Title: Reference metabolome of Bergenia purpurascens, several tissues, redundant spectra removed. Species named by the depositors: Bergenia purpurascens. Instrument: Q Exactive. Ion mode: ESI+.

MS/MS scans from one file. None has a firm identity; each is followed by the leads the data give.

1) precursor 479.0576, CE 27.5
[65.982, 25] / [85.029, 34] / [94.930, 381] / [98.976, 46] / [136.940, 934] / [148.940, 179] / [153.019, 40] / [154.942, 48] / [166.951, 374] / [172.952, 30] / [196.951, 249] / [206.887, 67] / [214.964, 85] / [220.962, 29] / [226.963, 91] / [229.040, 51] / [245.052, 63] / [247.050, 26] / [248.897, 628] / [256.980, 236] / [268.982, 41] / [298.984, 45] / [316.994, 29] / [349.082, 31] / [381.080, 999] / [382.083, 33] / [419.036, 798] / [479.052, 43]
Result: Likely inorganic or metal-containing ion.

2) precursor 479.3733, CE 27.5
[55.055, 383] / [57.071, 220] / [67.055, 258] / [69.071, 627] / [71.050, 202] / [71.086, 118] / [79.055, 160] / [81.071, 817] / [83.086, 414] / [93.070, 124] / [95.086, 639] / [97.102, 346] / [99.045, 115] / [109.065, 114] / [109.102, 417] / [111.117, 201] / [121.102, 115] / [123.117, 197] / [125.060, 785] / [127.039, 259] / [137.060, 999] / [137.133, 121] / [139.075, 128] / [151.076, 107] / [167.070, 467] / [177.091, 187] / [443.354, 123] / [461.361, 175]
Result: Likely formula C29H50O5 ([M+H]+, ion C29H51O5+).
Annotated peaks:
55.055 C4H7+
57.071 C4H9+
67.055 C5H7+
69.071 C5H9+
71.050 C4H7O+
71.086 C5H11+
79.055 C6H7+
81.071 C6H9+
83.086 C6H11+
93.070 C7H9+
95.086 C7H11+
97.102 C7H13+
99.045 C5H7O2+
109.065 C7H9O+
109.102 C8H13+
111.117 C8H15+
121.102 C9H13+
123.117 C9H15+
125.060 C7H9O2+
127.039 C6H7O3+
137.060 C8H9O2+
137.133 C10H17+
139.075 C8H11O2+
151.076 C9H11O2+
167.070 C9H11O3+
177.091 C11H13O2+

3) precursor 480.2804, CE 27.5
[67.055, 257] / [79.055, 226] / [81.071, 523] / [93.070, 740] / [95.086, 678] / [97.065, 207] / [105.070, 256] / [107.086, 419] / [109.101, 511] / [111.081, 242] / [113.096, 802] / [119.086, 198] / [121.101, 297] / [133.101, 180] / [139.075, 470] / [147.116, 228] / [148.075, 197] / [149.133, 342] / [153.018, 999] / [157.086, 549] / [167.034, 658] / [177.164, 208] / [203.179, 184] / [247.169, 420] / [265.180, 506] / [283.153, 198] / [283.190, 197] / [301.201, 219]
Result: Likely formula C22H38O10 ([M+NH4]+, ion C22H42NO10+).
Annotated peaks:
67.055 C5H7+
79.055 C6H7+
81.071 C6H9+
93.070 C7H9+
95.086 C7H11+
97.065 C6H9O+
105.070 C8H9+
107.086 C8H11+
109.101 C8H13+
111.081 C7H11O+
113.096 C7H13O+
119.086 C9H11+
121.101 C9H13+
133.101 C10H13+
139.075 C8H11O2+
147.116 C11H15+
149.133 C11H17+
153.018 C7H5O4+
157.086 C8H13O3+
167.034 C8H7O4+
177.164 C13H21+
203.179 C15H23+
247.169 C16H23O2+
283.190 C16H27O4+
301.201 C16H29O5+

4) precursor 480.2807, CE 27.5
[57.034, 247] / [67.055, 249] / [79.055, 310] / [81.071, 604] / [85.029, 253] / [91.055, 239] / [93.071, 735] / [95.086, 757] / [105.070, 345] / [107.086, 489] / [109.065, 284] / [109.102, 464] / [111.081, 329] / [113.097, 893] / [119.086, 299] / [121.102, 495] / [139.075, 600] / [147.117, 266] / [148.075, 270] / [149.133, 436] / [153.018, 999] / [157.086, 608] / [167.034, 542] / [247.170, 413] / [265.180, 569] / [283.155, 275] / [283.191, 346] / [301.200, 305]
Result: Tentative composition C22H42NO10+.
Annotated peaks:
57.034 C3H5O+
67.055 C5H7+
79.055 C6H7+
81.071 C6H9+
85.029 C4H5O2+
91.055 C7H7+
93.071 C7H9+
95.086 C7H11+
105.070 C8H9+
107.086 C8H11+
109.065 C7H9O+
109.102 C8H13+
111.081 C7H11O+
113.097 C7H13O+
119.086 C9H11+
121.102 C9H13+
139.075 C8H11O2+
147.117 C11H15+
149.133 C11H17+
153.018 C7H5O4+
157.086 C8H13O3+
167.034 C8H7O4+
247.170 C16H23O2+
283.191 C16H27O4+
301.200 C16H29O5+

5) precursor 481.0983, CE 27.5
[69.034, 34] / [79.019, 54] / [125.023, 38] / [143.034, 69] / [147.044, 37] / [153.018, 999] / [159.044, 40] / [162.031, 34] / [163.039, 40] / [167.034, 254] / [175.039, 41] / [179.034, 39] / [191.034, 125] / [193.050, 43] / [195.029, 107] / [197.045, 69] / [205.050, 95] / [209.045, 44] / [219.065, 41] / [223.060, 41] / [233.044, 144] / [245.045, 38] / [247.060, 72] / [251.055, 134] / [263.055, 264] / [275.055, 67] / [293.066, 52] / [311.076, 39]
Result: [M+H]+ of C21H20O13; best candidate, uncertain: 4-o-Galloylbergenin, COc1c(O)cc2c(c1O)C1OC(CO)C(O)C(OC(=O)c3cc(O)c(O)c(O)c3)C1OC2=O.
Possible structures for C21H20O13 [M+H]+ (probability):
4-o-Galloylbergenin, COc1c(O)cc2c(c1O)C1OC(CO)C(O)C(OC(=O)c3cc(O)c(O)c(O)c3)C1OC2=O: 0.54
11-o-Galloylbergenin, COc1c(O)cc2c(c1O)C1OC(COC(=O)c3cc(O)c(O)c(O)c3)C(O)C(O)C1OC2=O: 0.06
none of these: 0.40
Annotated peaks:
79.019 C5H3O+
143.034 C6H7O4+
153.018 C7H5O4+
159.044 C10H7O2+
163.039 C9H7O3+
167.034 C8H7O4+
175.039 C10H7O3+
191.034 C10H7O4+
193.050 C10H9O4+
195.029 C9H7O5+
197.045 C9H9O5+
205.050 C11H9O4+
209.045 C10H9O5+
219.065 C12H11O4+
223.060 C11H11O5+
233.044 C12H9O5+
247.060 C13H11O5+
251.055 C12H11O6+
263.055 C13H11O6+
275.055 C14H11O6+
293.066 C14H13O7+

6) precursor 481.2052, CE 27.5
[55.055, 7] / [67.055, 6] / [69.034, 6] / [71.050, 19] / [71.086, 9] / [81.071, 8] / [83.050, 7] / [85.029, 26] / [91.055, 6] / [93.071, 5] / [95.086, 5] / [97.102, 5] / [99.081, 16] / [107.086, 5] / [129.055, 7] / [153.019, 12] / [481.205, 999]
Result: Fragments with one fitting formula: 129.055 C6H9O3+, 107.086 C8H11+, 99.081 C6H11O+, 97.102 C7H13+, 95.086 C7H11+. No formula scored well. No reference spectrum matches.

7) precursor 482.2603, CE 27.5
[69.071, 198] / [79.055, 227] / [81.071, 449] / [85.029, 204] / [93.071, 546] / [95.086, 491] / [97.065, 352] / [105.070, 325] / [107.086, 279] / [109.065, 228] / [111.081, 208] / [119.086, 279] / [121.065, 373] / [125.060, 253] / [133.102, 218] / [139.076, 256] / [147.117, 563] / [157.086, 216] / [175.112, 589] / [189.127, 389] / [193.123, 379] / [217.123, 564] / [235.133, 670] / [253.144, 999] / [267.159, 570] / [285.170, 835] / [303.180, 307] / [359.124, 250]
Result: Formula candidates: C21H40NO11+ (84% of fragment height). The first would be C21H36O11 as [M+NH4]+. Under C21H40NO11+: main product ions: 303.180 C15H27O6+, 285.170 C15H25O5+, 253.144 C14H21O4+, 235.133 C14H19O3+, 217.123 C14H17O2+, 193.123 C12H17O2+, 189.127 C13H17O+, 175.112 C12H15O+, 157.086 C8H13O3+, 147.117 C11H15+, 139.076 C8H11O2+, 133.102 C10H13+, 125.060 C7H9O2+, 121.065 C8H9O+, 119.086 C9H11+, 111.081 C7H11O+, 109.065 C7H9O+, 107.086 C8H11+, 105.070 C8H9+, 97.065 C6H9O+, 95.086 C7H11+, 93.071 C7H9+, 85.029 C4H5O2+, 81.071 C6H9+, 79.055 C6H7+, 69.071 C5H9+. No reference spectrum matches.

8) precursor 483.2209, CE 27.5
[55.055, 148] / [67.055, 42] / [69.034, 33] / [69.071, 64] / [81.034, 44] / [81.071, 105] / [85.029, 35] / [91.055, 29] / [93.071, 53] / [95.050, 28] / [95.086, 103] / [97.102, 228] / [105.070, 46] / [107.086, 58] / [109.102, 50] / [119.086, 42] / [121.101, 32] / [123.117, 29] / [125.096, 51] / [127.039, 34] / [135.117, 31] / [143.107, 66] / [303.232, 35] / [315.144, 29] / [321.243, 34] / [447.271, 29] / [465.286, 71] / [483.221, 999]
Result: Fragments with one fitting formula: 143.107 C8H15O2+, 135.117 C10H15+, 127.039 C6H7O3+, 125.096 C8H13O+, 123.117 C9H15+, 121.101 C9H13+, 119.086 C9H11+, 109.102 C8H13+, 107.086 C8H11+, 105.070 C8H9+, 95.050 C6H7O+, 85.029 C4H5O2+. No formula scored well. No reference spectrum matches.

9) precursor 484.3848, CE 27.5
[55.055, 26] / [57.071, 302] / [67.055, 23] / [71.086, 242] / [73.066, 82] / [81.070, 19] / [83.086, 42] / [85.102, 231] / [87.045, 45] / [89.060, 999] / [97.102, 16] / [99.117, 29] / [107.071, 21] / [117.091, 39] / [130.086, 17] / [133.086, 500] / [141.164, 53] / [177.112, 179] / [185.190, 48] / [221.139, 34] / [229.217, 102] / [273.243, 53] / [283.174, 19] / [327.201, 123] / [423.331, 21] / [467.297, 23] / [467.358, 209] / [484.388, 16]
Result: [M+NH4]+ of C24H50O8; a weak lead is CCCCCCCCCCOCCOCCOCCOCCOCCOCCOCCO or something close to it.
Possible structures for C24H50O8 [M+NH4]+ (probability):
CCCCCCCCCCOCCOCCOCCOCCOCCOCCOCCO: 0.68
none of these: 0.32
Annotated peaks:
57.071 C4H9+
71.086 C5H11+
73.066 C4H9O+
83.086 C6H11+
85.102 C6H13+
87.045 C4H7O2+
89.060 C4H9O2+
133.086 C6H13O3+
141.164 C10H21+
177.112 C8H17O4+
185.190 C12H25O+
229.217 C14H29O2+
327.201 C14H31O8+
467.358 C24H51O8+ (loss of NH3)
484.388 C24H54NO8+ (precursor)

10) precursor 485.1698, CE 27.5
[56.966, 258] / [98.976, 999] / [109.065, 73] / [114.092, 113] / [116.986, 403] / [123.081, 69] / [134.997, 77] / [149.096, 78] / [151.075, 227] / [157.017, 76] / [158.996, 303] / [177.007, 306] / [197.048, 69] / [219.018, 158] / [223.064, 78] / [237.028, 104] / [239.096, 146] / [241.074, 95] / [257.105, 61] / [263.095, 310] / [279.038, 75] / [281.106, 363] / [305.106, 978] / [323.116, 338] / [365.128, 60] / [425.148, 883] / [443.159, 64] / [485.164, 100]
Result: Losses from the precursor: C2H4O2 to 425.148, C6H10O5 to 323.116, C6H12O6 to 305.106. Fragments with one fitting formula: 149.096 C10H13O+, 123.081 C8H11O+, 114.092 C6H12NO+, 109.065 C7H9O+. No formula scored well. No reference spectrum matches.

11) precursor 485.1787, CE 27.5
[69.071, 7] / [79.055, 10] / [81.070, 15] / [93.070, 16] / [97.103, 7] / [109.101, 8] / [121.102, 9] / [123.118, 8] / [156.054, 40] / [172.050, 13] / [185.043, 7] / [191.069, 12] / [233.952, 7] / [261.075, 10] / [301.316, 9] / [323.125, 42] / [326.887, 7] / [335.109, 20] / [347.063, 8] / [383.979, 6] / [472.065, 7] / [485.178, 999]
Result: Tentative composition C24H30NaO9+.
Possible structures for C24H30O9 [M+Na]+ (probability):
EiM07-18902, CC1(C)CCc2cc3c4c(c(=O)oc3c(OC3OC(CO)C(O)C(O)C3O)c2O1)CCCC4: 0.09
magnolignan A-2-O-glucopyranoside, C=CCc1ccc(OC2OC(CO)C(O)C(O)C2O)c(-c2cc(CC(O)CO)ccc2O)c1: 0.04
COc1cc(OC2OC(CO)C(O)C(O)C2O)c2c(O)c(C(C)=O)c(C3CCCC3)cc2c1: 0.03
none of these: 0.84
Annotated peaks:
69.071 C5H9+
79.055 C6H7+
81.070 C6H9+
93.070 C7H9+
109.101 C8H13+
121.102 C9H13+
156.054 C9H9NaO+•
172.050 C9H9NaO2+•
185.043 C6H10NaO5+
191.069 C9H12NaO3+
323.125 C18H20NaO4+
335.109 C15H20NaO7+
485.178 C24H30NaO9+ (precursor)

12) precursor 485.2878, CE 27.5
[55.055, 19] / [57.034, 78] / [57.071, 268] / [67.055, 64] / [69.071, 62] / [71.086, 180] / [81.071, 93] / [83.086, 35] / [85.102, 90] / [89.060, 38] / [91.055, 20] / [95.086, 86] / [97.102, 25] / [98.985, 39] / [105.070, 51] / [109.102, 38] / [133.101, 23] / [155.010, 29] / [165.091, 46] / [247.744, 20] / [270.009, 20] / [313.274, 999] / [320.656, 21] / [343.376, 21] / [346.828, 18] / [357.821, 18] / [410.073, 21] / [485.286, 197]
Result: Tentatively the lipid LPG 16:0 (C22H45O9P, [M+H]+).
Annotated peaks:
57.034 C3H5O+
57.071 C4H9+
67.055 C5H7+
69.071 C5H9+
71.086 C5H11+
81.071 C6H9+
85.102 C6H13+
95.086 C7H11+
105.070 C8H9+
165.091 C10H13O2+
313.274 C19H37O3+
485.286 C22H46O9P+ (precursor)

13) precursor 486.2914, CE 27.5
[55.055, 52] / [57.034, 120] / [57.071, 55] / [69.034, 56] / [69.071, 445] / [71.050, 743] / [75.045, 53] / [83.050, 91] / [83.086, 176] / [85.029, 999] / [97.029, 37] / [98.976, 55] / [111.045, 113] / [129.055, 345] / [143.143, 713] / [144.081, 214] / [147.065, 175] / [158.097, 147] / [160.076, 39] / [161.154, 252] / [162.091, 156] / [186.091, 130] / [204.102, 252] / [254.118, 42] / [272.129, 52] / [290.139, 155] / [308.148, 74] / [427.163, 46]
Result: Tentative composition C21H44NO11+. Class: Fatty Acyls.
Annotated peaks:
55.055 C4H7+
57.034 C3H5O+
57.071 C4H9+
69.034 C4H5O+
69.071 C5H9+
71.050 C4H7O+
75.045 C3H7O2+
83.050 C5H7O+
83.086 C6H11+
85.029 C4H5O2+
111.045 C6H7O2+
129.055 C6H9O3+
143.143 C9H19O+
147.065 C6H11O4+
158.097 C11H12N+
161.154 C9H21O2+
162.091 C10H12NO+
186.091 C12H12NO+
204.102 C12H14NO2+
254.118 C16H16NO2+

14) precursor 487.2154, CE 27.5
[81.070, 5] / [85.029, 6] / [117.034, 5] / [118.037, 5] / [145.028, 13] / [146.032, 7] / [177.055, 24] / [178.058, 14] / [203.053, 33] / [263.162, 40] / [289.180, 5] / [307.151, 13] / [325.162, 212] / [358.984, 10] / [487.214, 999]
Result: Tentative composition C21H36NaO11+.
Annotated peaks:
145.028 C9H5O2+
177.055 C10H9O3+
203.053 C6H12NaO6+
263.162 C14H24NaO3+
307.151 C15H24NaO5+
325.162 C15H26NaO6+
487.214 C21H36NaO11+ (precursor)

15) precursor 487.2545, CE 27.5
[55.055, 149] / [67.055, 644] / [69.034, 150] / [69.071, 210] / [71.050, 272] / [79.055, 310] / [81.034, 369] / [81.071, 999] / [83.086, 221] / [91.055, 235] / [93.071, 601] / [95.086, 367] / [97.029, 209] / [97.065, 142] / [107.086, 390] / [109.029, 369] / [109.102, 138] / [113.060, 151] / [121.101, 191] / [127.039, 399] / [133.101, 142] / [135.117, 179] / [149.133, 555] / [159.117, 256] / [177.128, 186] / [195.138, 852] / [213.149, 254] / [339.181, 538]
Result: Fragments with one fitting formula: 159.117 C12H15+, 149.133 C11H17+, 135.117 C10H15+, 133.101 C10H13+, 127.039 C6H7O3+, 121.101 C9H13+, 113.060 C6H9O2+, 109.102 C8H13+, 109.029 C6H5O2+, 107.086 C8H11+, 97.065 C6H9O+. No formula scored well. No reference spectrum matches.

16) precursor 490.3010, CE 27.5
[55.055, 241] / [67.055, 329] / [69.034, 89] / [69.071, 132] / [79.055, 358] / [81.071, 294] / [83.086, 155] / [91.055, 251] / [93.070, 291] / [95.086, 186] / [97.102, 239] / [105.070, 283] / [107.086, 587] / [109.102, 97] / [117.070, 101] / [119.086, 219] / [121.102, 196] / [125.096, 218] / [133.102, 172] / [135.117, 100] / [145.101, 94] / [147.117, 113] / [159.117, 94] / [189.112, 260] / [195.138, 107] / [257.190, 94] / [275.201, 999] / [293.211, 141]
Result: Tentative composition C24H44NO9+.
Annotated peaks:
55.055 C4H7+
67.055 C5H7+
69.034 C4H5O+
69.071 C5H9+
79.055 C6H7+
81.071 C6H9+
83.086 C6H11+
91.055 C7H7+
93.070 C7H9+
95.086 C7H11+
97.102 C7H13+
105.070 C8H9+
107.086 C8H11+
109.102 C8H13+
117.070 C9H9+
119.086 C9H11+
121.102 C9H13+
125.096 C8H13O+
133.102 C10H13+
135.117 C10H15+
145.101 C11H13+
147.117 C11H15+
159.117 C12H15+
189.112 C9H17O4+
195.138 C12H19O2+
257.190 C18H25O+
293.211 C18H29O3+

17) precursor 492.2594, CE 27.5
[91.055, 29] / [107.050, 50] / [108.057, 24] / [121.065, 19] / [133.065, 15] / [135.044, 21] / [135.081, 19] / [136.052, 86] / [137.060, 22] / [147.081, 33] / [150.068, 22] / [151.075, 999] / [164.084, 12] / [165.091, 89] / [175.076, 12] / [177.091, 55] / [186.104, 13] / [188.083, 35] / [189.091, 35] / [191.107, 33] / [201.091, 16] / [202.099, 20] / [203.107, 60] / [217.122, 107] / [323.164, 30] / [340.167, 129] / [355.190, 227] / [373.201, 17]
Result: [M+NH4]+ of C26H34O8; best candidate, uncertain: COc1ccc(CC(COC(C)=O)C(COC(C)=O)Cc2ccc(OC)c(OC)c2)cc1OC.
Possible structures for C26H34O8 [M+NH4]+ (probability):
COc1ccc(CC(COC(C)=O)C(COC(C)=O)Cc2ccc(OC)c(OC)c2)cc1OC: 0.60
none of these: 0.40
Annotated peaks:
107.050 C7H7O+
151.075 C9H11O2+
165.091 C10H13O2+
177.091 C11H13O2+
203.107 C13H15O2+
217.122 C14H17O2+
340.167 C21H24O4+•
355.190 C22H27O4+

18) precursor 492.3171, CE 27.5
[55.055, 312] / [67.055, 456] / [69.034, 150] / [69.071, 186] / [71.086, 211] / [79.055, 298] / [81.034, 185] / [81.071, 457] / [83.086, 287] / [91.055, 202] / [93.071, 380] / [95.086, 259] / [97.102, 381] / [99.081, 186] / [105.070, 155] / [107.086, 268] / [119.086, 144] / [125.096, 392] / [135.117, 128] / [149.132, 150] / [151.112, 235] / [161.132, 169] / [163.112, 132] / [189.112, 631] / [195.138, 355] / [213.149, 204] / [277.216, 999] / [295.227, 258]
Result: Fragments with one fitting formula: 163.112 C11H15O+, 161.132 C12H17+, 151.112 C10H15O+, 149.132 C11H17+, 135.117 C10H15+, 125.096 C8H13O+, 119.086 C9H11+, 107.086 C8H11+, 105.070 C8H9+, 99.081 C6H11O+, 97.102 C7H13+, 95.086 C7H11+, 93.071 C7H9+. No formula scored well. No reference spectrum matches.

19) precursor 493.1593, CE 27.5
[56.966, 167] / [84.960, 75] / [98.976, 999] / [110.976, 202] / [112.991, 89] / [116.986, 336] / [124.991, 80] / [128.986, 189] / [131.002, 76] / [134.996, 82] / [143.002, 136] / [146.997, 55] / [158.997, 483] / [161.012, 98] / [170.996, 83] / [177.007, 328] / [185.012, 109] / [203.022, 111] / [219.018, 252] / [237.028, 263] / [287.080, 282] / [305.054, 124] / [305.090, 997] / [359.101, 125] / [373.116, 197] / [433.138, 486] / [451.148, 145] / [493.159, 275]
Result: Losses from the precursor: C2H2O to 451.148, C2H4O2 to 433.138. No formula scored well. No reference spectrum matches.
